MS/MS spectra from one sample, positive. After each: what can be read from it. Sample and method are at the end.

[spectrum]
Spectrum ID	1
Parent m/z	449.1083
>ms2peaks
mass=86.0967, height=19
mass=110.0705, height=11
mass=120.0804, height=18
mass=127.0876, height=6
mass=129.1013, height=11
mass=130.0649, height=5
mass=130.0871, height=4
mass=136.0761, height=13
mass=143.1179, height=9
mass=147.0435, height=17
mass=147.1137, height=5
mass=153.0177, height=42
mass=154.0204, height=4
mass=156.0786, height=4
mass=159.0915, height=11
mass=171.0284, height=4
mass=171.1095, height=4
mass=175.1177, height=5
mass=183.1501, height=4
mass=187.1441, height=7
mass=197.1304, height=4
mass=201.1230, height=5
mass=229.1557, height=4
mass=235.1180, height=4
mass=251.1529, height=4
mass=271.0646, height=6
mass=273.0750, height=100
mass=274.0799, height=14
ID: Precursor loses C6H8O6 to 273.0750. By mass alone: 159.0915 C10H11N2+, 143.1179 C7H15N2O+, 136.0761 C8H10NO+, 110.0705 C5H8N3+, 86.0967 C5H12N+. Observed at 214 s.

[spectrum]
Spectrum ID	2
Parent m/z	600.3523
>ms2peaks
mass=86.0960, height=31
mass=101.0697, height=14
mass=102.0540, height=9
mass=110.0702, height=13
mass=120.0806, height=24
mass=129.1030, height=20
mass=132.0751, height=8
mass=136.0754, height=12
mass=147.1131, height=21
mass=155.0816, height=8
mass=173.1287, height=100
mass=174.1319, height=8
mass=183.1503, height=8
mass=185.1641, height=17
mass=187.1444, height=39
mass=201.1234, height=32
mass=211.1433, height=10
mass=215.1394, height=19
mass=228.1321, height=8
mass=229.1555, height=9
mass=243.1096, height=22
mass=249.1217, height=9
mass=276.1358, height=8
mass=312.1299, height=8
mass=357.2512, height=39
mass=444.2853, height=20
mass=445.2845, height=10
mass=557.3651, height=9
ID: By mass alone: 155.0816 C7H11N2O2+, 136.0754 C8H10NO+, 86.0960 C5H12N+. Observed at 214 s.

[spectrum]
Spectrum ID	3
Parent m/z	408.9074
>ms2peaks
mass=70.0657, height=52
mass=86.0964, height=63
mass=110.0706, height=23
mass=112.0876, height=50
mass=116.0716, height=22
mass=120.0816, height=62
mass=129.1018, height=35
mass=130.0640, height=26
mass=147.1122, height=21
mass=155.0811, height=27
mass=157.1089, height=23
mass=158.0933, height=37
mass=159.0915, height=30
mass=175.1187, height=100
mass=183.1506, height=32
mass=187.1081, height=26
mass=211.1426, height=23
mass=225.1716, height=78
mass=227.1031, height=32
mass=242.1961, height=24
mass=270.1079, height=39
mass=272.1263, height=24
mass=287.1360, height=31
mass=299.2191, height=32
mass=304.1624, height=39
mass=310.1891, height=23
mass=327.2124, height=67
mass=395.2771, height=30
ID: By mass alone: 159.0915 C10H11N2+, 155.0811 C7H11N2O2+, 110.0706 C5H8N3+, 86.0964 C5H12N+. Observed at 214 s.

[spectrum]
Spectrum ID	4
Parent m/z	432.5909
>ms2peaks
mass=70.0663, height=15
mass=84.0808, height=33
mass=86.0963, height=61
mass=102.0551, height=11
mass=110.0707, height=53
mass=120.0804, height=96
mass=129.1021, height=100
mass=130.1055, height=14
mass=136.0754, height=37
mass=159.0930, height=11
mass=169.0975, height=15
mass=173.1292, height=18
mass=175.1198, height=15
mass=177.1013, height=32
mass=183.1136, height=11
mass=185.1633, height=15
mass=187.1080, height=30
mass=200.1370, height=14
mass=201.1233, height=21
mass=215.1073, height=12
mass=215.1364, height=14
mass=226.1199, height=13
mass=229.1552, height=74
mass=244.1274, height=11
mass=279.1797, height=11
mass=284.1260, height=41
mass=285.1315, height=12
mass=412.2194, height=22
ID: By mass alone: 136.0754 C8H10NO+, 110.0707 C5H8N3+, 102.0551 C4H8NO2+, 86.0963 C5H12N+, 84.0808 C5H10N+. Observed at 215 s.

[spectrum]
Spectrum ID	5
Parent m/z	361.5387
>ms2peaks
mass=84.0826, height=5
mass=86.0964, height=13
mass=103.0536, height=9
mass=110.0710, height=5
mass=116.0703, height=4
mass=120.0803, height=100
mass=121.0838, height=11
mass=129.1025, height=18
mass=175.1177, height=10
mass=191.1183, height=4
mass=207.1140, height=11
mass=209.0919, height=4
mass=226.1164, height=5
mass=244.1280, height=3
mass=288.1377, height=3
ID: By mass alone: 103.0536 C8H7+, 86.0964 C5H12N+. Observed at 216 s.

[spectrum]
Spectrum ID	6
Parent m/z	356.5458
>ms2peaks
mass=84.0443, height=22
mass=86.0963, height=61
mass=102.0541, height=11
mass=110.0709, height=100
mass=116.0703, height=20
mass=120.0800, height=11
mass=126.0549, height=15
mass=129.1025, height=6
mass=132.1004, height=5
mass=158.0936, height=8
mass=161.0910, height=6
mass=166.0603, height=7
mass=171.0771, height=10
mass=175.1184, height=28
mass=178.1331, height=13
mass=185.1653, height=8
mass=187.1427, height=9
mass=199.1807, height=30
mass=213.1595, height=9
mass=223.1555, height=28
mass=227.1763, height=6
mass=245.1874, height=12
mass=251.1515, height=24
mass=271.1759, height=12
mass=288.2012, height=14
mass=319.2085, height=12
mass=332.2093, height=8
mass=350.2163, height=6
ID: By mass alone: 126.0549 C6H8NO2+, 116.0703 C5H10NO2+, 110.0709 C5H8N3+, 86.0963 C5H12N+, 84.0443 C4H6NO+. Observed at 217 s.

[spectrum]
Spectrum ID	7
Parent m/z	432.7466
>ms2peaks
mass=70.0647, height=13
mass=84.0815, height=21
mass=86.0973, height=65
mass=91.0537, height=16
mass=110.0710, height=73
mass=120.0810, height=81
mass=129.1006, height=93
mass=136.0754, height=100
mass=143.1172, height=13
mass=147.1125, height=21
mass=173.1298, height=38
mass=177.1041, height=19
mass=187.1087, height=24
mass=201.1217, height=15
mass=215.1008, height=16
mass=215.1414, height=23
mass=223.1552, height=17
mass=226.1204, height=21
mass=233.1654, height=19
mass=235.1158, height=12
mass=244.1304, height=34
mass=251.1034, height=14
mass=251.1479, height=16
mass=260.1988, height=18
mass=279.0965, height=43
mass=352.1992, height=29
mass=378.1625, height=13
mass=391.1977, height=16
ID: By mass alone: 136.0754 C8H10NO+, 110.0710 C5H8N3+, 91.0537 C7H7+, 70.0647 C4H8N+. Observed at 217 s.

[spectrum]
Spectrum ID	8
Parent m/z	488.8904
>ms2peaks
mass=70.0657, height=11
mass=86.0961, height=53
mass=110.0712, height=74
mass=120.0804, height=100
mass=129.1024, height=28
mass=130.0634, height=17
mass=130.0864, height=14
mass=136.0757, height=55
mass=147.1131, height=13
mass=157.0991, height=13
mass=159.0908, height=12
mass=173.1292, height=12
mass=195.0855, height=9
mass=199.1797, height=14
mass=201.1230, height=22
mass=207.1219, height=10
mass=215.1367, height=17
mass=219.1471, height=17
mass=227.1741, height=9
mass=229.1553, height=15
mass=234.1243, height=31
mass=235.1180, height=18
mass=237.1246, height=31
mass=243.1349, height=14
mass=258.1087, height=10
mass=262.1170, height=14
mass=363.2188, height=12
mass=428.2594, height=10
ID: By mass alone: 159.0908 C10H11N2+, 136.0757 C8H10NO+, 130.0864 C6H12NO2+, 110.0712 C5H8N3+, 86.0961 C5H12N+. Observed at 217 s.

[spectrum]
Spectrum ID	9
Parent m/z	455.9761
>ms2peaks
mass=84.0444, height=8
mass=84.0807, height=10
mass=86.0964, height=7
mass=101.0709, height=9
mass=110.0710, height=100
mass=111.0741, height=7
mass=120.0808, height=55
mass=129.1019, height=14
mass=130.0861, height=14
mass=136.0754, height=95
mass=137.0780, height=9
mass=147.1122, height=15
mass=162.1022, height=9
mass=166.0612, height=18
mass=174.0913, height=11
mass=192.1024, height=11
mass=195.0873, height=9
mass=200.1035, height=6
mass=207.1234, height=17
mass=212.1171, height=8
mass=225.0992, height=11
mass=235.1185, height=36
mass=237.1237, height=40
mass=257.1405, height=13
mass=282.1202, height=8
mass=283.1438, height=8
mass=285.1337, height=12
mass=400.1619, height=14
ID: By mass alone: 136.0754 C8H10NO+, 130.0861 C6H12NO2+, 110.0710 C5H8N3+, 101.0709 C4H9N2O+, 84.0807 C5H10N+. Observed at 218 s.

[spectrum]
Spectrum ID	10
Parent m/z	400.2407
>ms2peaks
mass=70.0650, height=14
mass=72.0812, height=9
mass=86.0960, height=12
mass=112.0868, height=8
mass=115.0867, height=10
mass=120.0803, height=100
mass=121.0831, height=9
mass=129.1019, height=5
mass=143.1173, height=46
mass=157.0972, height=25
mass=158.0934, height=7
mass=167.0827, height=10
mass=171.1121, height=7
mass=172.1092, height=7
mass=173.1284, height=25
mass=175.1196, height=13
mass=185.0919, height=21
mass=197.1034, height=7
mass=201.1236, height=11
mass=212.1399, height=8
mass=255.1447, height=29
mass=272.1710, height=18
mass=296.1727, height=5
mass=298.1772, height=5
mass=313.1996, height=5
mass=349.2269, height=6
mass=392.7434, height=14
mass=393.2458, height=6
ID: By mass alone: 173.1284 C8H17N2O2+, 157.0972 C7H13N2O2+, 143.1173 C7H15N2O+, 86.0960 C5H12N+, 70.0650 C4H8N+. Observed at 218 s.

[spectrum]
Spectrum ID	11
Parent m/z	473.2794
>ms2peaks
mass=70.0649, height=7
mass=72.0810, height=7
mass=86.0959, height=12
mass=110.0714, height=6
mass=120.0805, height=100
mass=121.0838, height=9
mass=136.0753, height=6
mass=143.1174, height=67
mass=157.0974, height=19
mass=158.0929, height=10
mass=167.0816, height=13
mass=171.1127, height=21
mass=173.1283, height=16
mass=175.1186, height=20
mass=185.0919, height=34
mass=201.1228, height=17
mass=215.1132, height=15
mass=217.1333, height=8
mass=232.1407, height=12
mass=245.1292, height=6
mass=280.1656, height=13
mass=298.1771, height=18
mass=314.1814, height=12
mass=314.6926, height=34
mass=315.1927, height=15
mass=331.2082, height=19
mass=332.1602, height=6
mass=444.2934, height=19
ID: Likely formula C22H40N4O5S ([M+H]+, ion C22H41N4O5S+). A better scan would help confirm this. (p = 0.74). Observed at 218 s.

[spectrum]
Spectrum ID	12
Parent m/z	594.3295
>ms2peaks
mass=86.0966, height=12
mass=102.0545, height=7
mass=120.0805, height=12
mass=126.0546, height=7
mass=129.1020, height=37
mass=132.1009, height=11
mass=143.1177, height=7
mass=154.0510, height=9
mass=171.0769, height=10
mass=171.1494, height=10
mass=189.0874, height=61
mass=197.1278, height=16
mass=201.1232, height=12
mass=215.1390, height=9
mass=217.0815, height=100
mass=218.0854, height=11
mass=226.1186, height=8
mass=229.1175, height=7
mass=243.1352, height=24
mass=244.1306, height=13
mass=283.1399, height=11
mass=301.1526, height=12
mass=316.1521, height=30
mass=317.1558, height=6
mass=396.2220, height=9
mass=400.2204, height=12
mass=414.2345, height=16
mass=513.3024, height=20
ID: By mass alone: 171.1494 C9H19N2O+, 143.1177 C7H15N2O+, 126.0546 C6H8NO2+, 102.0545 C4H8NO2+, 86.0966 C5H12N+. Observed at 218 s.

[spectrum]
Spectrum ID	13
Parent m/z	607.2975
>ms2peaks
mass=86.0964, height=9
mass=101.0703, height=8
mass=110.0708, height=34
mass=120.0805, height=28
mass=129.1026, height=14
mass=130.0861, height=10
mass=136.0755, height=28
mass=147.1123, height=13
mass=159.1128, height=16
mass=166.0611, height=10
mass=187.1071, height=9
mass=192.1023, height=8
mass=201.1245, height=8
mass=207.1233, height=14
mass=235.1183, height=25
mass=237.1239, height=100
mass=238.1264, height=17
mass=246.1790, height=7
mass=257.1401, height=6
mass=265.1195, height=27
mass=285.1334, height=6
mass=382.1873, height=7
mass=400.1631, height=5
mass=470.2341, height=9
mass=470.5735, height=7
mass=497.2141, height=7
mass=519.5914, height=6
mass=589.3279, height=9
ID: By mass alone: 159.1128 C7H15N2O2+, 136.0755 C8H10NO+, 130.0861 C6H12NO2+, 110.0708 C5H8N3+, 86.0964 C5H12N+. Observed at 219 s.

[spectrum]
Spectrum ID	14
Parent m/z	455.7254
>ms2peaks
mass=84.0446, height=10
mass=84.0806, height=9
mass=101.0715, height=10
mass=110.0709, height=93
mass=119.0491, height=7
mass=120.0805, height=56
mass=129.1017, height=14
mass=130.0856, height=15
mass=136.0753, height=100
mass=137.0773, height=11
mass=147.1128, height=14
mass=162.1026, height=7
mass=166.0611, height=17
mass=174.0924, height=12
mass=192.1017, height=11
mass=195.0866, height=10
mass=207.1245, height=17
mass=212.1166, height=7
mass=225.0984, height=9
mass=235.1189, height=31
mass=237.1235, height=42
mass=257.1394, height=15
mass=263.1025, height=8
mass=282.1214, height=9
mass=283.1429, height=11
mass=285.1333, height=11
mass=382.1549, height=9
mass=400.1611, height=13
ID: By mass alone: 136.0753 C8H10NO+, 110.0709 C5H8N3+, 84.0806 C5H10N+, 84.0446 C4H6NO+. Observed at 220 s.

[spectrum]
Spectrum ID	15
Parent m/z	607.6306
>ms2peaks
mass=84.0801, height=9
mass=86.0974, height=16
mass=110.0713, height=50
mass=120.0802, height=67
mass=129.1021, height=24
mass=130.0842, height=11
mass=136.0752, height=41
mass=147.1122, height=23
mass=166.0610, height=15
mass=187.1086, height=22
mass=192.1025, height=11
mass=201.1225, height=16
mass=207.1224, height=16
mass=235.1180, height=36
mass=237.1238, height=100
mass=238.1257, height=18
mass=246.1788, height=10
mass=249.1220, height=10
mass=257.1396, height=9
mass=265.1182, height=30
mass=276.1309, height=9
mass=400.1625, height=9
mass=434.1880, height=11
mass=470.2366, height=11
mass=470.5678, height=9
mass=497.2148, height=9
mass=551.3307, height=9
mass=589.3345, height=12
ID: By mass alone: 136.0752 C8H10NO+, 110.0713 C5H8N3+, 84.0801 C5H10N+. Observed at 220 s.

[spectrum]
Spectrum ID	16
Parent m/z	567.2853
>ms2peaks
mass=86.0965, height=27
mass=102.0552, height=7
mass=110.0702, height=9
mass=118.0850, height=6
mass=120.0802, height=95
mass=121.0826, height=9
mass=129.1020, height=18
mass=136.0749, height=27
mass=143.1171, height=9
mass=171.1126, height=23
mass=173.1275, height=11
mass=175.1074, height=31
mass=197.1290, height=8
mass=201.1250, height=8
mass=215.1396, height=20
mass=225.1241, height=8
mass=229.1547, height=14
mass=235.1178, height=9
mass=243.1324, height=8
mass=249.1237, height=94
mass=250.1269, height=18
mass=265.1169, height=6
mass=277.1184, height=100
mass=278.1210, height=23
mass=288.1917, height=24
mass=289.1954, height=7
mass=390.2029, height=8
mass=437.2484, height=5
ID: By mass alone: 171.1126 C8H15N2O2+, 102.0552 C4H8NO2+, 86.0965 C5H12N+. Observed at 220 s.

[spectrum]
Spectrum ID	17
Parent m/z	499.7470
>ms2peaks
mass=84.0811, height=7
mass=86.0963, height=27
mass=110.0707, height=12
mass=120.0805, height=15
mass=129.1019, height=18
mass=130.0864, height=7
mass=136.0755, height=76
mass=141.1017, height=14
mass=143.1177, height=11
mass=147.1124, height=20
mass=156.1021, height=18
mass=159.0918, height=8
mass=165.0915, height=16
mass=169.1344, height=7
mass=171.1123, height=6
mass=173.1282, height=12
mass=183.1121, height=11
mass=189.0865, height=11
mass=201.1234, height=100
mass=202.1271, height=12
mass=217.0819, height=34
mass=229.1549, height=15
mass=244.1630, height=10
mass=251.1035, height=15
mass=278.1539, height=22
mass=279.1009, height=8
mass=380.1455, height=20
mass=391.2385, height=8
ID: By mass alone: 156.1021 C8H14NO2+, 141.1017 C7H13N2O+, 136.0755 C8H10NO+, 110.0707 C5H8N3+, 86.0963 C5H12N+. Observed at 223 s.

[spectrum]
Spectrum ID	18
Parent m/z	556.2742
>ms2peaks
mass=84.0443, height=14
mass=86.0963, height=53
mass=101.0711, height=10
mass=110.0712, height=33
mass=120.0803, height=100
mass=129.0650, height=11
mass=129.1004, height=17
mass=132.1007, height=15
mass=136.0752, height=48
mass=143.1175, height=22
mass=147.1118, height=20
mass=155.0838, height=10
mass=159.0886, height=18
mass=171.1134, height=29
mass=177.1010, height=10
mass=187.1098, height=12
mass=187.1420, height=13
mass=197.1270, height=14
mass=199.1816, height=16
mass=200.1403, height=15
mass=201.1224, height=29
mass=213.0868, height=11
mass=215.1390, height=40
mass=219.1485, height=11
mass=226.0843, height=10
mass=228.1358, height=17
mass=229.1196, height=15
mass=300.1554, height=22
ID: Ion formula probably C23H38N7O9+. This spectrum alone may not be enough to confirm it. (p = 0.57). Observed at 224 s.

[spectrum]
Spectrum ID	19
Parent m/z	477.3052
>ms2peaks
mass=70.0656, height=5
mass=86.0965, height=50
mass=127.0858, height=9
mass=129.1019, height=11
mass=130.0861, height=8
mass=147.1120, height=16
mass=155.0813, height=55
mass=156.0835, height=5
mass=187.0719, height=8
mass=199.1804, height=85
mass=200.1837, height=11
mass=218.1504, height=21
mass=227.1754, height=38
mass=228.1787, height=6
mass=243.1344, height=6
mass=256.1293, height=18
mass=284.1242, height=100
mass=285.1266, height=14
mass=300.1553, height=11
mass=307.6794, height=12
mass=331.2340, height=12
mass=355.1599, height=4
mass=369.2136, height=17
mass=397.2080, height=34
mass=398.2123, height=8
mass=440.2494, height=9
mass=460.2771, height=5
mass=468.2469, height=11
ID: Likely formula C23H42N4O5 ([M+Na]+, ion C23H42N4NaO5+). Another ion of the same compound would help confirm this. (p = 0.88). Observed at 224 s.

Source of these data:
Organism: Mus musculus
MS platform: impact
Method: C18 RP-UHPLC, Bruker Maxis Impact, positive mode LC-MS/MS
Keywords: GNPS, Metabolomics, mus musculus
Accession: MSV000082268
